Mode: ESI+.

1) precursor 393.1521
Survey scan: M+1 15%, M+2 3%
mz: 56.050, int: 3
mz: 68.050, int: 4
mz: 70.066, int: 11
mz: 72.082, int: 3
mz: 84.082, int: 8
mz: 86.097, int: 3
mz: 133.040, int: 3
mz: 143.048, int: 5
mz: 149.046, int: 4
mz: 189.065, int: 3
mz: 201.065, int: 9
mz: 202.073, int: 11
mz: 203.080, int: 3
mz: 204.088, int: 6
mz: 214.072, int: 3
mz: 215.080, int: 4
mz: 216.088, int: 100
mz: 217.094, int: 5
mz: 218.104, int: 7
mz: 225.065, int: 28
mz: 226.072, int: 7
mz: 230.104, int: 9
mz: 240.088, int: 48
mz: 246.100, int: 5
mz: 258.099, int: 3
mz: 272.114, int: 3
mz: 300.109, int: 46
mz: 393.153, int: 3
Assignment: Tentatively COC(=O)NC(C(=O)OC)C(O)Cc1c(C)nc2n(C)c3nc[nH]c3c(=O)n12 (C16H20N6O6, [M+H]+). Likely class: Carboxylic acids and derivatives. Confidence 0.65. It comes off at 2.9 min. CE 60.
Chance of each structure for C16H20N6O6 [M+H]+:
  COC(=O)NC(C(=O)OC)C(O)Cc1c(C)nc2n(C)c3nc[nH]c3c(=O)n12 (0.65)
  not listed (0.35)
Peaks:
  68.050 C4H6N+
  70.066 C4H8N+
  84.082 C5H10N+
  225.065 C10H11NO5+•
  246.100 C11H12N5O2+ loss of C5H9NO4
  393.153 C16H21N6O6+ precursor

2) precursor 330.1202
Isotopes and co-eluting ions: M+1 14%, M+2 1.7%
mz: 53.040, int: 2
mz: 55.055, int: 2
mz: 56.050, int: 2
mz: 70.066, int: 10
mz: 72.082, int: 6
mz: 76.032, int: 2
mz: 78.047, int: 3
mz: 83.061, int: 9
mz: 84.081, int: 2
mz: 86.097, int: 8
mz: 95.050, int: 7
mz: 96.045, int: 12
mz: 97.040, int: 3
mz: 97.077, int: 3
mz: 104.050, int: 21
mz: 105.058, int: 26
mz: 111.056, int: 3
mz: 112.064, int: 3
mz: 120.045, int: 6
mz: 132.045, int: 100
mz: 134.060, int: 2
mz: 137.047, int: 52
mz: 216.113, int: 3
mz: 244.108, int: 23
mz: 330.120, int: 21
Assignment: Tentative composition C15H16N5O4+. Confidence 0.65. It comes off at 2.9 min. CE 60.
Peaks:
  70.066 C4H8N+
  72.082 C4H10N+
  83.061 C4H7N2+
  95.050 C6H7O+
  96.045 C5H6NO+
  104.050 C7H6N+
  105.058 C7H7N+•
  120.045 C7H6NO+
  132.045 C8H6NO+ loss of C7H10N4O3
  137.047 C5H5N4O+ loss of C10H11NO3
  330.120 C15H16N5O4+ precursor

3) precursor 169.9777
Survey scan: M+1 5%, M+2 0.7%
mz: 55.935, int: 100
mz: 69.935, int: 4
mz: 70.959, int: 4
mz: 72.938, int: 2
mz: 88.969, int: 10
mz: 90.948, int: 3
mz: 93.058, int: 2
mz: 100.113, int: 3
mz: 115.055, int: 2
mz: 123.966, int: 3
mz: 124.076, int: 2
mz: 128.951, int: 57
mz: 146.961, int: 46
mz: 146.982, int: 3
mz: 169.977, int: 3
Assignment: Reads as inorganic or metal-containing ion. Confidence 0.80. It comes off at 2.9 min. CE 60.

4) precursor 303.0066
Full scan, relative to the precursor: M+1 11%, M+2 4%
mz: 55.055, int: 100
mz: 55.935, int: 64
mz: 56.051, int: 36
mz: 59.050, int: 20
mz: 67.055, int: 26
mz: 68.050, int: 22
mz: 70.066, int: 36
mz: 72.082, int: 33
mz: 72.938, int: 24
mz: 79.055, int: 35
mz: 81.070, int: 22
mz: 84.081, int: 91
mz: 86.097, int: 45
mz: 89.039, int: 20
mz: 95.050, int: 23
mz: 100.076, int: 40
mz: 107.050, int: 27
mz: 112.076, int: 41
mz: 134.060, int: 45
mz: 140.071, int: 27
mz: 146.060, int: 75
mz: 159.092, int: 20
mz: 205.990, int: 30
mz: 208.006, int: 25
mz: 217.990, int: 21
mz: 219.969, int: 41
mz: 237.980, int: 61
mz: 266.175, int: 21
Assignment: By mass alone: 100.076 C5H10NO+, 95.050 C6H7O+, 89.039 C7H5+, 86.097 C5H12N+, 84.081 C5H10N+, 81.070 C6H9+, 79.055 C6H7+, 72.082 C4H10N+, 70.066 C4H8N+, 67.055 C5H7+. Often a marker: 86.097 (leucine or isoleucine immonium), 84.081 (lysine or pipecolate immonium), 70.066 (proline immonium); isomers are possible. No confident formula. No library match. It comes off at 3.0 min. CE 60.

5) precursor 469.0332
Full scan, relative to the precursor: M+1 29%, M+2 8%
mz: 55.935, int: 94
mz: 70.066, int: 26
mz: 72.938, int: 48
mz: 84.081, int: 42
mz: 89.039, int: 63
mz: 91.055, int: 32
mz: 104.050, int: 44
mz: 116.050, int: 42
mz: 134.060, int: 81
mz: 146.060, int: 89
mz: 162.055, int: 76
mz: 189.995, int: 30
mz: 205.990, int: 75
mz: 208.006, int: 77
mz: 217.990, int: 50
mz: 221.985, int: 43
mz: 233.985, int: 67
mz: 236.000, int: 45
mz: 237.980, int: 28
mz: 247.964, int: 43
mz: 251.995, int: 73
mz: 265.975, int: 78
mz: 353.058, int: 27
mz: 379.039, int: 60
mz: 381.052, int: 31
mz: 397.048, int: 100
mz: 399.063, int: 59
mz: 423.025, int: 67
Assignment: By mass alone: 116.050 C8H6N+, 104.050 C7H6N+, 91.055 C7H7+, 89.039 C7H5+, 84.081 C5H10N+, 70.066 C4H8N+. Often a marker: 91.055 (benzyl or tropylium), 84.081 (lysine or pipecolate immonium), 70.066 (proline immonium); isomers are possible. No confident formula. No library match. It comes off at 3.0 min. CE 60.

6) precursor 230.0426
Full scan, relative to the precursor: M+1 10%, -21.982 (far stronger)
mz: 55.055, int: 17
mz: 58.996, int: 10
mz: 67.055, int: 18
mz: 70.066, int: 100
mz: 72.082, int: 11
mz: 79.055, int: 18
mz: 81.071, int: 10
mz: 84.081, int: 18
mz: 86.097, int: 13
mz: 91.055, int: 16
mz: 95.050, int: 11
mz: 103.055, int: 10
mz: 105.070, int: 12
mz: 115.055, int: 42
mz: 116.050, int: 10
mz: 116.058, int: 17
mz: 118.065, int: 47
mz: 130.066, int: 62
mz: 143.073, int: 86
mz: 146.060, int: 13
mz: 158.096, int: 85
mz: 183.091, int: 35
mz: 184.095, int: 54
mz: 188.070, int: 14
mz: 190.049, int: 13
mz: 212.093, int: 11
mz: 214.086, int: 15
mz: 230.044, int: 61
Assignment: Composition C10H9NNaO4+; not identified further. Another ion of the same compound would help confirm this. It comes off at 3.0 min. CE 60.

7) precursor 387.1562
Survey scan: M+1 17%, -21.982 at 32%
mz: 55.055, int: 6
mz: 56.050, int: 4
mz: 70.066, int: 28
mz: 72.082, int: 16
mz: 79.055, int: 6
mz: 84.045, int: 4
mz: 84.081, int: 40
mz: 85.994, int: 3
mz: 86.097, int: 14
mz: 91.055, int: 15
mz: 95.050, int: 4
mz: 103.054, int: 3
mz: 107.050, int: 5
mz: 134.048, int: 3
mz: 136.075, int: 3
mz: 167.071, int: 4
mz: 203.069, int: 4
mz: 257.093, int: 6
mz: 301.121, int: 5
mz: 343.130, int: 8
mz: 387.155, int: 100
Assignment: By mass alone: 167.071 C9H11O3+, 107.050 C7H7O+, 95.050 C6H7O+, 91.055 C7H7+, 86.097 C5H12N+, 84.081 C5H10N+, 84.045 C4H6NO+, 79.055 C6H7+, 72.082 C4H10N+, 70.066 C4H8N+. Often a marker: 91.055 (benzyl or tropylium), 86.097 (leucine or isoleucine immonium), 84.081 (lysine or pipecolate immonium); isomers are possible. No confident formula. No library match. It comes off at 3.1 min. CE 60.

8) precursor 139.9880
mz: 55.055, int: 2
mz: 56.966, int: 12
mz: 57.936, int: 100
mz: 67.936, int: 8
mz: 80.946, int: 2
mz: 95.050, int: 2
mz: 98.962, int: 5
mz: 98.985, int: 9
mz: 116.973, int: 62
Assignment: Reads as inorganic or metal-containing ion. Confidence 0.80. It comes off at 3.1 min. CE 60.

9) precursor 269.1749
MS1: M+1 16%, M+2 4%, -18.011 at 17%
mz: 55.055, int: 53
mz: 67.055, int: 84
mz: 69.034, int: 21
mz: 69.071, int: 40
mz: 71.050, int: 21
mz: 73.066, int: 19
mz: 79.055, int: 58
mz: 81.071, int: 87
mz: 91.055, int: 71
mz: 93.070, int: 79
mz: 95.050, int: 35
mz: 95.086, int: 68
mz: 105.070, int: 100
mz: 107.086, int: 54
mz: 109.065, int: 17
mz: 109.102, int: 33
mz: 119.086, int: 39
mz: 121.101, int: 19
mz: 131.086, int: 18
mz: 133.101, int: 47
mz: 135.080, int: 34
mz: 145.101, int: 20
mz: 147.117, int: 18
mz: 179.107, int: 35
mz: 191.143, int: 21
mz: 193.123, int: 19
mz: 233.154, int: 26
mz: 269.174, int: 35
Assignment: Neutral losses: 2 H2O to 233.154. By mass alone: 133.101 C10H13+, 121.101 C9H13+, 119.086 C9H11+, 109.102 C8H13+, 109.065 C7H9O+, 107.086 C8H11+, 105.070 C8H9+, 95.086 C7H11+, 95.050 C6H7O+, 93.070 C7H9+, 91.055 C7H7+, 81.071 C6H9+, 79.055 C6H7+, 73.066 C4H9O+, 71.050 C4H7O+, 69.071 C5H9+, 69.034 C4H5O+, 67.055 C5H7+. Often a marker: 91.055 (benzyl or tropylium); isomers are possible. No confident formula. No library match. It comes off at 3.1 min. CE 60.

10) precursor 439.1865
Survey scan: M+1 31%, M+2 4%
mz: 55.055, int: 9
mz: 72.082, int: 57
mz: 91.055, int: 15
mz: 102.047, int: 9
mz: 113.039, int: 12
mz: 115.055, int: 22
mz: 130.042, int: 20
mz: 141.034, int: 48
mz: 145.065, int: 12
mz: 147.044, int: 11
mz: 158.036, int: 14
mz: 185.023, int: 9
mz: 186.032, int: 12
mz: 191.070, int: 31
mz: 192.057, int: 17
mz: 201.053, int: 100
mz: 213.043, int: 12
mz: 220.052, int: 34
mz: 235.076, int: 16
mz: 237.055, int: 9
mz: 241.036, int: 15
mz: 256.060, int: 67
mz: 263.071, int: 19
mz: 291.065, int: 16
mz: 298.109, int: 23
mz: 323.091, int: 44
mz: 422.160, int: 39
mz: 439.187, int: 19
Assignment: Tentative composition C24H27N2O6+. It comes off at 3.1 min. CE 60.

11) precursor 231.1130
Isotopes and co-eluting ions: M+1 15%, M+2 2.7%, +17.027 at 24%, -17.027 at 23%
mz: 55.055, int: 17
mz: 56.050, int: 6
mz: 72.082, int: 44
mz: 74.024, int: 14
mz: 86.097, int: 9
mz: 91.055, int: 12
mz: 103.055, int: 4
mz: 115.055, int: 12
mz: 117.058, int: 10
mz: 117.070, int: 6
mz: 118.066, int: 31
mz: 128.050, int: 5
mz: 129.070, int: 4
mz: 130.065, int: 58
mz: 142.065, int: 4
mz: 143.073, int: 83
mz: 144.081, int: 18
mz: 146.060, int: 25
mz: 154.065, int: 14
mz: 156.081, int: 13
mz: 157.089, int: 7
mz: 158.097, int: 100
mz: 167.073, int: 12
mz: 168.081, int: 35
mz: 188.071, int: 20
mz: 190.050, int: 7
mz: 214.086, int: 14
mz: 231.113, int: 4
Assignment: Likely Tetrahydroharman-3-carboxylic acid, CC1NC(C(=O)O)Cc2c1[nH]c1ccccc21 (C13H14N2O2, [M+H]+). Confidence 0.81. It comes off at 3.1 min. CE 60.
Chance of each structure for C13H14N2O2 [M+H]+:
  Tetrahydroharman-3-carboxylic acid, CC1NC(C(=O)O)Cc2c1[nH]c1ccccc21 (0.81)
  CC1c2c([nH]c3ccccc23)CNC1C(=O)O (0.07)
  not listed (0.12)
Peaks:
  55.055 C4H7+ loss of C9H8N2O2
  56.050 C3H6N+ loss of C10H9NO2
  72.082 C4H10N+ loss of C9H5NO2
  74.024 C2H4NO2+ loss of C11H11N
  91.055 C7H7+ loss of C6H8N2O2
  103.055 C8H7+ loss of C5H8N2O2
  115.055 C9H7+ loss of C4H8N2O2
  117.070 C9H9+ loss of C4H6N2O2
  118.066 C8H8N+ loss of C5H7NO2
  128.050 C9H6N+ loss of C4H9NO2
  130.065 C9H8N+ indolylmethyl (quinolinium)
  142.065 C10H8N+ loss of C3H7NO2
  143.073 C10H9N+•
  144.081 C10H10N+ loss of C3H5NO2
  146.060 C9H8NO+ loss of C4H7NO
  154.065 C11H8N+ loss of C2H7NO2
  156.081 C11H10N+ loss of C2H5NO2
  158.097 C11H12N+ loss of C2H3NO2
  167.073 C12H9N+•
  168.081 C12H10N+ loss of CH5NO2
  188.071 C11H10NO2+ loss of C2H5N
  231.113 C13H15N2O2+ precursor

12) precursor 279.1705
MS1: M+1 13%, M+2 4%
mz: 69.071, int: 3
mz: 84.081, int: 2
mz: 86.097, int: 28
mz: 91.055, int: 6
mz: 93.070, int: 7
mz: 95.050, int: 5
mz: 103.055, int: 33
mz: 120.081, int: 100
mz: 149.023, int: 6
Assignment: Tentatively 2-[[(2S)-2-amino-3-phenylpropanoyl]amino]hexanoic acid, CCCCC(NC(=O)C(N)Cc1ccccc1)C(=O)O or a related isomer (C15H22N2O3, [M+H]+). Confidence 0.52. It comes off at 3.1 min. CE 60.
Peaks:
  86.097 C5H12N+ loss of C10H11NO3
  91.055 C7H7+ loss of C8H16N2O3
  93.070 C7H9+ loss of C8H14N2O3
  95.050 C6H7O+ loss of C9H16N2O2
  103.055 C8H7+ loss of C7H16N2O3
  120.081 C8H10N+ loss of C7H13NO3
  149.023 C8H5O3+ loss of C7H18N2

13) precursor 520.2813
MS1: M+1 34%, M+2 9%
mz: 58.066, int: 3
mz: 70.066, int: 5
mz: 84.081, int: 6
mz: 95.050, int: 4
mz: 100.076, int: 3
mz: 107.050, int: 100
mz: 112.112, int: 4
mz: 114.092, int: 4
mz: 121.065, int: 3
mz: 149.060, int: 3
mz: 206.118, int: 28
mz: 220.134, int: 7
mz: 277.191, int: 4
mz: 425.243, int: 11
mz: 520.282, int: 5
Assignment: By mass alone: 107.050 C7H7O+, 84.081 C5H10N+, 70.066 C4H8N+. No confident formula. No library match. It comes off at 3.1 min. CE 60.

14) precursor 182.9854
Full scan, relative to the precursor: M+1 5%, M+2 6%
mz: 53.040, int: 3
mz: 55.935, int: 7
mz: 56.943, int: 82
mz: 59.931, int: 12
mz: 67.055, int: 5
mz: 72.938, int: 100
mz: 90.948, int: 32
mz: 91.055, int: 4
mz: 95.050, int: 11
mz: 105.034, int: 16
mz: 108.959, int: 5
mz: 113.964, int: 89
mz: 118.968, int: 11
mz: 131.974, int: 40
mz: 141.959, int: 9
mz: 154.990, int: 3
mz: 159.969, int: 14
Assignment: Reads as inorganic or metal-containing ion. Confidence 0.80. It comes off at 3.1 min. CE 60.

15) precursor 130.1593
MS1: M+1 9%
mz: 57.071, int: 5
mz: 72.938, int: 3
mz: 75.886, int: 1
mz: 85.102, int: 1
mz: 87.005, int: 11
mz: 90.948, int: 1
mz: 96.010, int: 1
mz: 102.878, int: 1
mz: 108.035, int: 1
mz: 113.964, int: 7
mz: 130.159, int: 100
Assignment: Composition C8H20N+; not identified further. A better scan would help confirm this. It comes off at 3.2 min. CE 60.

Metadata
Organism or sample type: Rattus norvegicus
Mass spectrometer: Thermo Q Exactive Orbitrap
Sample metadata: material: feces; treatment: normal saline (CCl4 model control); health: CCl4-induced liver fibrosis; time: 2 weeks; sample source: normal saline; chromatography: Reversed phase; ACQUITY UPLC HSS T3 (100 x 2.1mm, 1.8um)
Title: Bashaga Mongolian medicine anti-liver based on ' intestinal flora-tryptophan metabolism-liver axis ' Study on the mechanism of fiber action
